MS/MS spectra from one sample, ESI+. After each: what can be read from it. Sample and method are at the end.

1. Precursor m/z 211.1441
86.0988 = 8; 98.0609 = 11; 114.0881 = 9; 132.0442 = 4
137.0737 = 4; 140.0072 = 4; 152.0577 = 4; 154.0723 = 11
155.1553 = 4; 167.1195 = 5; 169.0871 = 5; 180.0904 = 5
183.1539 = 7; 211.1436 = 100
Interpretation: [M+H]+ of C11H18N2O2; a weak lead is Cyclo(proline-leucine), CC(C)CC1NC(=O)C2CCCN2C1=O or something close to it. Retention time: 407 s.

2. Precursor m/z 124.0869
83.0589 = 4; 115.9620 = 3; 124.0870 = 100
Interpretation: Tentative composition C6H10N3+. Estimated probability 0.51. Retention time: 432 s.
Peak formulas, by exact mass: 83.0589 C4H7N2+; 124.0870 C6H10N3+ (precursor)

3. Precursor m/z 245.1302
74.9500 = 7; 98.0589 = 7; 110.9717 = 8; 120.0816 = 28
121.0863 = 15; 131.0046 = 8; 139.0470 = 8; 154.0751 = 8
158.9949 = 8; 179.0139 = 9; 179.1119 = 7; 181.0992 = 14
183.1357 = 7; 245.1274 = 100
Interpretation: The ion is C14H17N2O2+. A better scan would help confirm this. Retention time: 293 s.

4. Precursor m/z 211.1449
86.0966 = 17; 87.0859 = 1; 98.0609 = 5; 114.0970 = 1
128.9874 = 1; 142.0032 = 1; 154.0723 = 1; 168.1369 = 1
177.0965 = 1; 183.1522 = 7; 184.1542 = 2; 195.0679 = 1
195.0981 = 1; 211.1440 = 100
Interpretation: Likely formula C11H18N2O2 ([M+H]+, ion C11H19N2O2+). Estimated probability 0.86. Retention time: 343 s.
Ranked candidates for C11H18N2O2 [M+H]+: Cyclo(proline-leucine), CC(C)CC1NC(=O)C2CCCN2C1=O (15%); CCCCC1NC(=O)C2CCCN2C1=O (4%); none of these (81%)
Peak formulas, by exact mass: 86.0966 C5H12N+; 98.0609 C5H8NO+; 168.1369 C10H18NO+; 211.1440 C11H19N2O2+ (precursor)

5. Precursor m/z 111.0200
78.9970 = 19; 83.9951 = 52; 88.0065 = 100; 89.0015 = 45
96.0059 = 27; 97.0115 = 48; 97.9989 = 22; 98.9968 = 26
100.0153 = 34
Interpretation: Tentative composition C2H8O3P+. A better scan would help confirm this. Much of the strong signal is not assigned to this ion. Retention time: 349 s.

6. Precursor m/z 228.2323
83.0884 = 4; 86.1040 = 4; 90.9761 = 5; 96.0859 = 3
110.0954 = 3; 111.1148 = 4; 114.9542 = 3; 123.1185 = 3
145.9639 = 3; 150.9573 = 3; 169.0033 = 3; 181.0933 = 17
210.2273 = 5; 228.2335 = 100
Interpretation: Tentative composition C14H30NO+. A better scan would help confirm this. Retention time: 381 s.

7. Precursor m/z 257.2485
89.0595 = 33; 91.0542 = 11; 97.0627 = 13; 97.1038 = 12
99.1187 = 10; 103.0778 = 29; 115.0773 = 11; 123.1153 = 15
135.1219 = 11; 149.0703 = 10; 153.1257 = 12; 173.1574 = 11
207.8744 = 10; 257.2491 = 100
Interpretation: Low-mass fragments fit 89.0595 C4H9O2+. Commonly read as 89.0595 (polyethylene glycol unit), though other structures fit. Retention time: 403 s.

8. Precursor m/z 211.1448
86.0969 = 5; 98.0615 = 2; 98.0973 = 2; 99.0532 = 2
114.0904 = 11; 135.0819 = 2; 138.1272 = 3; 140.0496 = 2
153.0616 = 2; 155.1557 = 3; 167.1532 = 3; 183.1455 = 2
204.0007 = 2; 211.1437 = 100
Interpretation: [M+H]+ of C11H18N2O2; a weak lead is Cyclo(proline-leucine), CC(C)CC1NC(=O)C2CCCN2C1=O or something close to it. Retention time: 305 s.

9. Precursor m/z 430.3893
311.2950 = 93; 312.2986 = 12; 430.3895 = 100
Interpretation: [M]+ of C25H52NO4; a weak lead is bis(2-hydroxyethyl)-methyl-(2-octadecanoyloxyethyl)azanium, CCCCCCCCCCCCCCCCCC(=O)OCC[N+](C)(CCO)CCO or something close to it. Estimated probability 0.62. Retention time: 320 s.
Ranked candidates: bis(2-hydroxyethyl)-methyl-(2-octadecanoyloxyethyl)azanium, CCCCCCCCCCCCCCCCCC(=O)OCC[N+](C)(CCO)CCO as [M]+ (62%); 2-(2-prop-2-enoxyethoxy)ethyl octadecanoate, C=CCOCCOCCOC(=O)CCCCCCCCCCCCCCCCC as [M+NH4]+ (4%); 2-[2-[2-(methylamino)ethoxy]ethoxy]ethyl octadecanoate, CCCCCCCCCCCCCCCCCC(=O)OCCOCCOCCNC as [M+H]+ (3%); none of these (31%)
Peak formulas, by exact mass: 311.2950 C20H39O2+; 430.3895 C25H52NO4+ (precursor)

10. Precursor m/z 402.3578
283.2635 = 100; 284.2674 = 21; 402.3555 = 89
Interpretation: Tentative composition C23H48NO4+. A better scan would help confirm this. Estimated probability 0.83. Retention time: 285 s.
Peak formulas, by exact mass: 283.2635 C18H35O2+; 402.3555 C23H48NO4+ (precursor)

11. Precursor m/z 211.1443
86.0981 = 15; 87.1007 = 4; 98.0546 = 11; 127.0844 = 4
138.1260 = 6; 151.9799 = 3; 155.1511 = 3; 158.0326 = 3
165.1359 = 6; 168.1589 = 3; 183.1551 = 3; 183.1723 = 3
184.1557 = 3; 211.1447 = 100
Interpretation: Likely formula C11H18N2O2 ([M+H]+, ion C11H19N2O2+). Retention time: 258 s.

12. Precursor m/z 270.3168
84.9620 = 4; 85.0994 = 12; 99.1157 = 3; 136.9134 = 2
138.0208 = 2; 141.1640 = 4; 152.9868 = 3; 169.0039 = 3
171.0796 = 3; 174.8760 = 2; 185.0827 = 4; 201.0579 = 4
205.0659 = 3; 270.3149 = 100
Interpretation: The ion is C18H40N+. Retention time: 308 s.

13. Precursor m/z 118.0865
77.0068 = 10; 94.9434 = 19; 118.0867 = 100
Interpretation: Tentative composition C5H12NO2+. A better scan would help confirm this. Retention time: 358 s.

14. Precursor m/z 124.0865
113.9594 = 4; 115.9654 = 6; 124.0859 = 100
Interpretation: Tentative composition C6H10N3+. A better scan would help confirm this. Retention time: 385 s.

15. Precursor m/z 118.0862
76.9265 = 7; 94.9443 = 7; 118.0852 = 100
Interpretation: Tentative composition C5H12NO2+. A better scan would help confirm this. Retention time: 290 s.

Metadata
Study organism: Homo sapiens
MS platform: maXis
Setting: aerobic
Method: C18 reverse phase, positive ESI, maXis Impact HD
Extract: SPE, 100% methanol elution
Strain: Enterococcus faecalis TX1322
Material: culture supernatant
Medium: reinforced clostridial medium
Title: HMP cultures full set
Tags: bacteria, cultures, gut
